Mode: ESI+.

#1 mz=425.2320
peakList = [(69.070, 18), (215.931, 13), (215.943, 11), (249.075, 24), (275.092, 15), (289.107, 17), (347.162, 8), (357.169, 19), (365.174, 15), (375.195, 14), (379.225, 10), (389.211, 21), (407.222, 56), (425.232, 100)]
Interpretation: The ion is C26H33O5+. RT 17.5 min.

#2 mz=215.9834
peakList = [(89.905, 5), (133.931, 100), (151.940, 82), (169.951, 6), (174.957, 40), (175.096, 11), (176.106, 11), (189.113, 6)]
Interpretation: Likely inorganic or metal-containing ion. RT 17.5 min.

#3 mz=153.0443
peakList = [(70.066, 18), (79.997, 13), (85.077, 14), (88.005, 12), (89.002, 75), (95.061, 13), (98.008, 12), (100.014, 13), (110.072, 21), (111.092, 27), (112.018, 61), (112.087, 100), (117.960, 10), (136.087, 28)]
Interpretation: By mass alone: 85.077 C4H9N2+, 70.066 C4H8N+. Formula: undetermined. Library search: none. RT 17.5 min.

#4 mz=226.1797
peakList = [(81.070, 58, "C6H9+ loss of C7H15NO2"), (95.086, 55, "C7H11+ loss of C6H13NO2"), (107.086, 54, "C8H11+ loss of C5H13NO2"), (114.957, 32), (117.980, 56), (131.086, 33, "C10H11+ loss of C3H13NO2"), (143.959, 32), (161.970, 80), (163.148, 41, "C12H19+ loss of CH5NO2"), (173.133, 100, "C13H17+ loss of 2 H2O + NH3"), (180.175, 26, "C12H22N+ loss of CH2O2"), (184.985, 30), (209.153, 37, "C13H21O2+ loss of NH3"), (226.180, 94, "precursor")]
Interpretation: Ion C13H24NO2+, likely [M+H]+ of C13H23NO2; structure open. RT 18.0 min.

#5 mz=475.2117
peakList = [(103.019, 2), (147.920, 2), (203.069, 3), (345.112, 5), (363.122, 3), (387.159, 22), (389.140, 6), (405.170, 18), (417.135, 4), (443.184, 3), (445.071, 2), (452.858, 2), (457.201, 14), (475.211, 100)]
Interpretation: Tentative formulas, best first: C29H31O6+ (58% of fragment height). Under C29H31O6+: fragments: 457.201 C29H29O5+, 417.135 C25H21O6+, 405.170 C25H25O5+, 389.140 C24H21O5+, 387.159 C25H23O4+, 345.112 C22H17O4+. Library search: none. RT 14.9 min.

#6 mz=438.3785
peakList = [(73.096, 4), (89.060, 86), (105.093, 4), (108.961, 4), (110.023, 4), (133.086, 81), (143.108, 5, "C8H15O2+"), (177.112, 18), (195.123, 14, "C8H19O5+"), (239.149, 100, "C10H23O6+ loss of C13H29N"), (287.080, 6), (370.002, 5)]
Interpretation: Ion C23H52NO6+, likely [M+NH4]+ of C23H48O6; structure open. Class: Organooxygen compounds. RT 16.6 min.
Candidates for C23H48O6 [M+NH4]+, with the chance of each: 2-[2-[2-[2-(2-tridecoxyethoxy)ethoxy]ethoxy]ethoxy]ethanol, CCCCCCCCCCCCCOCCOCCOCCOCCOCCO (13%); CCCCCCCCCCCC(C)OCCOCCOCCOCCOCCO (in silico) (8%); CCCCCCCC(CCCCC)OCCOCCOCCOCCOCCO (3%); not listed (76%)

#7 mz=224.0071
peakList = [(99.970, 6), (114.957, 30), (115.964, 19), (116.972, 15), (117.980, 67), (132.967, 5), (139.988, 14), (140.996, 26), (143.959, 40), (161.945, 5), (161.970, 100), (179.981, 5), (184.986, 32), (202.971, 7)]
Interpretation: Likely inorganic or metal-containing ion. RT 17.4 min.

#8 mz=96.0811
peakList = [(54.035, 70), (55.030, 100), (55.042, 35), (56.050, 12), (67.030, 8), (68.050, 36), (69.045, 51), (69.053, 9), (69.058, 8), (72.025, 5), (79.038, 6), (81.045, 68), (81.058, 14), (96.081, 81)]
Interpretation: Tentative composition C6H10N+. May be an in-source fragment. RT 18.8 min.

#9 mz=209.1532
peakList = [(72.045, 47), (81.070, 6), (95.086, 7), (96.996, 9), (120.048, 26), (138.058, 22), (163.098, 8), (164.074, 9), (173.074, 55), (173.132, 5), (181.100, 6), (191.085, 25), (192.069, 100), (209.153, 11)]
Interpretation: Tentative composition C13H21O2+. This scan alone may not settle the call. Much of the strong signal is not assigned to this ion. RT 18.1 min.

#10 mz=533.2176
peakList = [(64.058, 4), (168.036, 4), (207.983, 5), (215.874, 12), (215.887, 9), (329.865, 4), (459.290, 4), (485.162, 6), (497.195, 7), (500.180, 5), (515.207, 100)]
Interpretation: Tentative formulas, best first: C31H33O8+ (45% of fragment height). Under C31H33O8+: main product ions: 515.207 C31H31O7+, 497.195 C31H29O6+, 485.162 C29H25O7+. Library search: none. RT 17.1 min.

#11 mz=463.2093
peakList = [(51.899, 5), (116.919, 6), (165.970, 7), (320.373, 6), (327.084, 100, "C16H16NaO6+ loss of C10H16"), (463.209, 19, "precursor")]
Interpretation: Tentative composition C26H32NaO6+. RT 15.3 min.

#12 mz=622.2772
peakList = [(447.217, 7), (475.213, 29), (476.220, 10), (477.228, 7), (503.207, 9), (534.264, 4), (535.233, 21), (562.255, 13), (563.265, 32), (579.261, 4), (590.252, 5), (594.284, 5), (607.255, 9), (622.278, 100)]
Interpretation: Losses from the precursor: CO to 594.284, CH4O to 590.252, C6H10O4 to 476.220. Formula: undetermined. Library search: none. RT 18.5 min.

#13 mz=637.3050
peakList = [(57.071, 12, "C4H9+"), (83.050, 8, "C5H7O+"), (147.117, 12, "C11H15+"), (239.047, 9, "C11H12O4P+"), (295.110, 2), (337.024, 50, "C11H15O8P2+"), (393.086, 29, "C15H23O8P2+"), (413.056, 3), (469.118, 14, "C21H27O8P2+ loss of C12H24"), (525.180, 46, "C25H35O8P2+ loss of C8H16"), (581.243, 100, "C29H43O8P2+ loss of C4H8"), (637.306, 43, "precursor")]
Interpretation: Tentatively CC(C)(C)c1ccc(OP2(=O)OCC3(CO2)COP(=O)(Oc2ccc(C(C)(C)C)cc2C(C)(C)C)OC3)c(C(C)(C)C)c1 (C33H50O8P2, [M+H]+). RT 16.6 min.
Candidates for C33H50O8P2 [M+H]+, with the chance of each: CC(C)(C)c1ccc(OP2(=O)OCC3(CO2)COP(=O)(Oc2ccc(C(C)(C)C)cc2C(C)(C)C)OC3)c(C(C)(C)C)c1 (65%); not listed (35%)

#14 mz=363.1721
peakList = [(55.976, 8), (126.129, 6), (146.005, 7), (177.899, 8), (186.851, 7), (195.123, 8), (251.047, 100, "C12H12O4P+ loss of C8H16")]
Interpretation: Tentatively 2-Ethylhexyl diphenyl phosphate, CCCCC(CC)COP(=O)(Oc1ccccc1)Oc1ccccc1 (C20H27O4P, [M+H]+). Class: Organic phosphoric acids and derivatives. RT 16.2 min.
Candidates for C20H27O4P [M+H]+, with the chance of each: 2-Ethylhexyl diphenyl phosphate, CCCCC(CC)COP(=O)(Oc1ccccc1)Oc1ccccc1 (66%); not listed (34%)

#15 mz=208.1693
peakList = [(81.070, 35, "C6H9+ loss of C7H13NO"), (93.070, 19, "C7H9+ loss of C6H13NO"), (95.086, 26, "C7H11+ loss of C6H11NO"), (107.086, 29, "C8H11+ loss of C5H11NO"), (110.072, 16), (131.086, 18, "C10H11+ loss of C3H11NO"), (149.082, 20), (149.133, 18, "C11H17+ loss of C2H5NO"), (150.103, 28), (165.113, 26), (166.109, 20), (173.133, 100, "C13H17+ loss of H2O + NH3"), (191.143, 70, "C13H19O+ loss of NH3"), (208.169, 55, "precursor")]
Interpretation: Tentative composition C13H22NO+. This ion alone may not settle the call. RT 17.9 min.

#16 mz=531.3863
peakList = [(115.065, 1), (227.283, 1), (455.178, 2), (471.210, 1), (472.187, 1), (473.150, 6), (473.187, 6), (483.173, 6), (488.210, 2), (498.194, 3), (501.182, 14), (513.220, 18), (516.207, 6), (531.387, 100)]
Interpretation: The ion is C27H56NaO8+. This ion alone may not settle the call. RT 16.6 min.

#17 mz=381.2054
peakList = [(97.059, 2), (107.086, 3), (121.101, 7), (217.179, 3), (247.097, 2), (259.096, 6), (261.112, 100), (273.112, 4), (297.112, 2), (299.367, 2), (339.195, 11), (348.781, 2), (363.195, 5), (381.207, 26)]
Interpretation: Losses from the precursor: C2H2O to 339.195. By mass alone: 121.101 C9H13+. Tentative formulas, best first: C19H30ClN4O2+ (70% of fragment height). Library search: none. RT 15.8 min.

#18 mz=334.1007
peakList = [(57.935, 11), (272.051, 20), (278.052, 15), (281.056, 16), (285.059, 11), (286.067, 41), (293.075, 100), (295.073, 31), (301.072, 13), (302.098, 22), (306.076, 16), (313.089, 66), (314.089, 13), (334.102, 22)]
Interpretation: Tentative composition C19H16N3OS+. RT 16.6 min.

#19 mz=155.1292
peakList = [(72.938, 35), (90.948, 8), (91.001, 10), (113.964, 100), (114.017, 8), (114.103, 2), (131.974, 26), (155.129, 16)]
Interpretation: Tentative composition C7H15N4+. This ion alone may not settle the call. Much of the strong signal is not assigned to this ion. RT 14.8 min.

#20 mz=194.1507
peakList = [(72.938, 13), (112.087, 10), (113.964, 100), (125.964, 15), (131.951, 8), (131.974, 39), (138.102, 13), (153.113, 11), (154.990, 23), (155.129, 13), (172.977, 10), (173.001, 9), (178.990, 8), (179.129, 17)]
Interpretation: By mass alone: 155.129 C7H15N4+, 153.113 C7H13N4+, 138.102 C7H12N3+. Formula: undetermined. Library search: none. RT 17.1 min.

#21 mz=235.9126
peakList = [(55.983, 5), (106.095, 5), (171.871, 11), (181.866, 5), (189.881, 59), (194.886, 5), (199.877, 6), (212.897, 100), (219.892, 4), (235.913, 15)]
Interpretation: Likely inorganic or metal-containing ion. RT 17.0 min.

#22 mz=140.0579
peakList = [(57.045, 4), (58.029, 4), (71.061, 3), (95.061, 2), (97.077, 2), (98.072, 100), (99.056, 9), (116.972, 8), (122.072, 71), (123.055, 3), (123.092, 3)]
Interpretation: By mass alone: 99.056 C4H7N2O+. Formula: undetermined. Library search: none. RT 18.5 min.

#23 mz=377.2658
peakList = [(50.076, 2), (71.086, 2, "C5H11+"), (86.913, 2), (89.060, 17), (107.071, 4, "C4H11O3+"), (133.086, 9), (144.188, 2), (195.123, 19), (226.125, 2), (298.950, 2), (377.266, 100, "precursor")]
Interpretation: Tentative composition C21H38NaO4+. This ion alone may not settle the call. RT 16.5 min.

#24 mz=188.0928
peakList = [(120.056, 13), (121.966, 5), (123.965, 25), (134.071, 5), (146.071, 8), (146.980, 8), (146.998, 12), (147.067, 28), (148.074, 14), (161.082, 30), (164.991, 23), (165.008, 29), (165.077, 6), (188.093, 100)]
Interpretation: The ion is C9H10N5+. RT 18.1 min.

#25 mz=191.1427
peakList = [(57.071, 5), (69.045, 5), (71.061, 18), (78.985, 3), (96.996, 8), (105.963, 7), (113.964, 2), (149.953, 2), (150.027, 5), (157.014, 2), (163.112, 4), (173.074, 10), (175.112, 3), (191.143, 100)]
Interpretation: Tentative composition C13H19O+. The call may need more than this one scan. RT 15.0 min.

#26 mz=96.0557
peakList = [(54.035, 14, "C3H4N+ loss of CH2N2"), (56.050, 30, "C3H6N+ loss of CN2"), (57.021, 3), (57.045, 100, "C2H5N2+ loss of C2HN"), (58.053, 3), (68.050, 2), (70.066, 16), (71.061, 28), (71.069, 9), (75.045, 2), (81.045, 64), (83.057, 4)]
Interpretation: Tentative composition C4H6N3+. RT 18.3 min.

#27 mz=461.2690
peakList = [(145.102, 40, "C11H13+"), (147.117, 25, "C11H15+"), (159.117, 20, "C12H15+"), (201.163, 30, "C15H21+"), (219.065, 34, "C12H11O4+"), (243.101, 18), (259.097, 100, "C15H15O4+"), (261.112, 24, "C15H17O4+"), (287.128, 19, "C17H19O4+ loss of C13H18"), (373.143, 46), (391.154, 37), (443.185, 58), (443.259, 23, "C30H35O3+ loss of H2O"), (461.269, 65, "precursor")]
Interpretation: Tentative composition C30H37O4+. RT 14.7 min.
Candidates for C30H36O4 [M+H]+, with the chance of each: 4,4'-diapolycopenedioic acid, CC(C=CC=C(C)C=CC=C(C)C(=O)O)=CC=CC=C(C)C=CC=C(C)C=CC=C(C)C(=O)O (6%); CC(=O)C1CCC2C3C=CC4=CC(=O)CCC4(C)C3CCC12CCCc1ccc(C(=O)O)cc1 (4%); not listed (90%)

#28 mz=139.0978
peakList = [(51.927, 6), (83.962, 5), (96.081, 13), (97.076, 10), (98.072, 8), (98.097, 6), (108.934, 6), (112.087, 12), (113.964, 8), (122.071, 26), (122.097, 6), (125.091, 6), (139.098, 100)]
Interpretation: The ion is C6H11N4+. RT 17.5 min.

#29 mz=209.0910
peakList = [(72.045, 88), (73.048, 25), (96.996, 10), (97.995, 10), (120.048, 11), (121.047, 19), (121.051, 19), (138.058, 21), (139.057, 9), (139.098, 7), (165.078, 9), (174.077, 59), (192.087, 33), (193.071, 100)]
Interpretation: By mass alone: 139.098 C6H11N4+, 72.045 C3H6NO+. Formula: undetermined. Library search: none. RT 16.4 min.

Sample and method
Source: Gossypium
Mass spectrometer: Q Exactive
Preparation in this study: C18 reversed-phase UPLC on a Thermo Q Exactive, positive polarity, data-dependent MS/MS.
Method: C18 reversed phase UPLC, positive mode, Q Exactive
Material: cotton leaves
Project: Massive Cotton pos gutcontent faeces
